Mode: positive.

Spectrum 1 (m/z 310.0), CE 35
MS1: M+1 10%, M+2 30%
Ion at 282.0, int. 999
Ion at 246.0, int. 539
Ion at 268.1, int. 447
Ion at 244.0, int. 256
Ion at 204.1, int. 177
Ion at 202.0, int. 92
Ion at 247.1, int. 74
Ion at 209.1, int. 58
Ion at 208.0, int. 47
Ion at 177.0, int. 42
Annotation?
Likely inorganic or metal-containing ion. A better scan would help confirm this. Confidence 0.78. RT 4.1 min.

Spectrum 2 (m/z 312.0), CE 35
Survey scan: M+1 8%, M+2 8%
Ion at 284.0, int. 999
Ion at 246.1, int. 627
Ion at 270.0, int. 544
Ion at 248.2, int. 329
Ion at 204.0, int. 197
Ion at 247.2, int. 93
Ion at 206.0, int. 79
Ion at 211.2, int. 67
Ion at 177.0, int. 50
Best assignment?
Likely inorganic or metal-containing ion. A better scan would help confirm this. Confidence 0.78. RT 4.1 min.

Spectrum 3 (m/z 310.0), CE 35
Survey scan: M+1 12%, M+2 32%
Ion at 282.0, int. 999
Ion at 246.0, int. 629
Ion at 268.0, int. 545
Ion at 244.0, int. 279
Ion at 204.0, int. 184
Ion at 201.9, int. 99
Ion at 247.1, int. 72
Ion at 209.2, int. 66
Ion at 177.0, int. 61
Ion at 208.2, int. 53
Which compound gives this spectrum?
Likely inorganic or metal-containing ion. A better scan would help confirm this. Confidence 0.78. RT 4.2 min.

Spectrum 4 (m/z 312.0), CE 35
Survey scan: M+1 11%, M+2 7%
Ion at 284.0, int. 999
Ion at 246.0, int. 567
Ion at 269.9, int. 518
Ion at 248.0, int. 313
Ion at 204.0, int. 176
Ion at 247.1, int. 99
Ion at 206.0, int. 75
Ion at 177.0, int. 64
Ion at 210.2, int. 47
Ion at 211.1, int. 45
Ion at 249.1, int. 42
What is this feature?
Likely inorganic or metal-containing ion. A better scan would help confirm this. Confidence 0.78. RT 4.2 min.

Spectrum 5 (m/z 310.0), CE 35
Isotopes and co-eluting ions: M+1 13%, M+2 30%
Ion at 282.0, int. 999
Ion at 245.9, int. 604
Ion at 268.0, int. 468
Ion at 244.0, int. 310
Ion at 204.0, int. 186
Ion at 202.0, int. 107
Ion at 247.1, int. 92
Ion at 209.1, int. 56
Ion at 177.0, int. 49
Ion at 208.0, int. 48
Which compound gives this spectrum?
Likely inorganic or metal-containing ion. A better scan would help confirm this. Confidence 0.78. RT 4.2 min.

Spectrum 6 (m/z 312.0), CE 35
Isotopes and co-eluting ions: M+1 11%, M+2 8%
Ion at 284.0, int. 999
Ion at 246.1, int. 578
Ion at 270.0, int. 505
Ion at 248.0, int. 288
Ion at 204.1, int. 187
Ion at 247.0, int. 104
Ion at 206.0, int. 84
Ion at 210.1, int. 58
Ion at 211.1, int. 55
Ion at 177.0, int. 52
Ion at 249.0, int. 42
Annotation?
Likely inorganic or metal-containing ion. A better scan would help confirm this. Confidence 0.78. RT 4.2 min.

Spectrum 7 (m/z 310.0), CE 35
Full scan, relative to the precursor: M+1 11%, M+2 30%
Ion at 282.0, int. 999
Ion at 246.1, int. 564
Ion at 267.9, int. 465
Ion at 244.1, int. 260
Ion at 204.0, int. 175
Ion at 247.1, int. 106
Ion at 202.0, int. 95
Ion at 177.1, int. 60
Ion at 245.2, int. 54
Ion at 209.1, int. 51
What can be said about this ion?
Likely inorganic or metal-containing ion. A better scan would help confirm this. Confidence 0.78. RT 4.2 min.

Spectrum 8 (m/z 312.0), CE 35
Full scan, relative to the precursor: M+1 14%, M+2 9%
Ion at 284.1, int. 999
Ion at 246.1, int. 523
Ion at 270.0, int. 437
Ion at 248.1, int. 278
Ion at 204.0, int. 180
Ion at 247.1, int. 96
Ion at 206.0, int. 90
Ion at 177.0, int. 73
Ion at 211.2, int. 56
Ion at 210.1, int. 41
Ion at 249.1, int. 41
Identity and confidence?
Likely inorganic or metal-containing ion. A better scan would help confirm this. Confidence 0.78. RT 4.2 min.

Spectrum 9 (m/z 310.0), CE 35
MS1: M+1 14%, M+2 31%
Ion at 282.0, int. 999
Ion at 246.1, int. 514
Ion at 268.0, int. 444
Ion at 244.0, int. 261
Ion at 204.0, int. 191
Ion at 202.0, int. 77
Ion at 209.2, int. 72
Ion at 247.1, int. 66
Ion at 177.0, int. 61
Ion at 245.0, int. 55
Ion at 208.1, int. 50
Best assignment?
Likely inorganic or metal-containing ion. A better scan would help confirm this. Confidence 0.78. RT 4.2 min.

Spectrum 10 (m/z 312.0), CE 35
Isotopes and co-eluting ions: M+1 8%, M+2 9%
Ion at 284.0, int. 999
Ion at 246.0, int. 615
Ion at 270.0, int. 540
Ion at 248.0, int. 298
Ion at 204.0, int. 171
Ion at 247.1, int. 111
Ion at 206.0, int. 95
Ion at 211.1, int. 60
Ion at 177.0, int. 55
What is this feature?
Likely inorganic or metal-containing ion. Confidence 0.80. RT 4.2 min.

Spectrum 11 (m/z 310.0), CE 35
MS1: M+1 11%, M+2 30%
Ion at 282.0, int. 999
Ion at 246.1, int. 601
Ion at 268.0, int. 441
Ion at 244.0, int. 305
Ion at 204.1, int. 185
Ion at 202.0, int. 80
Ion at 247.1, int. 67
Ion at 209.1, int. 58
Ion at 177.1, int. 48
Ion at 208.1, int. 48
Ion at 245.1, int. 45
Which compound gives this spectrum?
Likely inorganic or metal-containing ion. A better scan would help confirm this. Confidence 0.78. RT 4.3 min.

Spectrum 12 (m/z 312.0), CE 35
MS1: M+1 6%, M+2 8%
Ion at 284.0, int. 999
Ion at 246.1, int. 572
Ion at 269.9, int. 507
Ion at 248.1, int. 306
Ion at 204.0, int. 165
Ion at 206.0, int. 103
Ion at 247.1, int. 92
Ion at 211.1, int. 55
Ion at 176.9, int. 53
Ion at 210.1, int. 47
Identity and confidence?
Likely inorganic or metal-containing ion. A better scan would help confirm this. Confidence 0.78. RT 4.3 min.

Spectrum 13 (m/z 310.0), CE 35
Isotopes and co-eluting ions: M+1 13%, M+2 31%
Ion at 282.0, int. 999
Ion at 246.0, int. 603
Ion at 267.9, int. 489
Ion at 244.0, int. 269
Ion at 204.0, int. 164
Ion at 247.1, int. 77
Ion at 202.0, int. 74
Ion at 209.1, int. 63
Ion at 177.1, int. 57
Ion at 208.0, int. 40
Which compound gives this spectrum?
Likely inorganic or metal-containing ion. A better scan would help confirm this. Confidence 0.78. RT 4.3 min.

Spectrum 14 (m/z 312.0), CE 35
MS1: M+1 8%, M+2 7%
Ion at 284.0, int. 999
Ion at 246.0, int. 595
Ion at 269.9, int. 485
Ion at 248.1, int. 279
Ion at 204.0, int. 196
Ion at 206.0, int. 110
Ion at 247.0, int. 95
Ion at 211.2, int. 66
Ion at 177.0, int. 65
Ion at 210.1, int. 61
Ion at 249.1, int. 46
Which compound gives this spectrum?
Likely inorganic or metal-containing ion. A better scan would help confirm this. Confidence 0.78. RT 4.3 min.

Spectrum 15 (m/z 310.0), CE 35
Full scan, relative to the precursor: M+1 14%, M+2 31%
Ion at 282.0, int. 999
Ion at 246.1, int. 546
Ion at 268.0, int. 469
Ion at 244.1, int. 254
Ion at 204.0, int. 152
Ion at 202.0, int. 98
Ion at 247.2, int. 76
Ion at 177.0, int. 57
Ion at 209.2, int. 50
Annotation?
Likely inorganic or metal-containing ion. A better scan would help confirm this. Confidence 0.78. RT 4.3 min.

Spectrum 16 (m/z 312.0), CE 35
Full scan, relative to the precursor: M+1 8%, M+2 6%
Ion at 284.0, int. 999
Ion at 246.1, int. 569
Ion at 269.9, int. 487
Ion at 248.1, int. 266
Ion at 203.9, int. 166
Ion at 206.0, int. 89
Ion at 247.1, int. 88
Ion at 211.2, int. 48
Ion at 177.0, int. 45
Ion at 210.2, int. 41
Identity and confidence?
Likely inorganic or metal-containing ion. A better scan would help confirm this. Confidence 0.78. RT 4.3 min.

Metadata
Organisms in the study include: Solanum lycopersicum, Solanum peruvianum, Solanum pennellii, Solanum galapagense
MS platform: LTQ-FT (Thermo Fisher Scientific)
Sample metadata: cultivar: LA1777; organism: Solanum habrochaites; tissue: fruit
Project: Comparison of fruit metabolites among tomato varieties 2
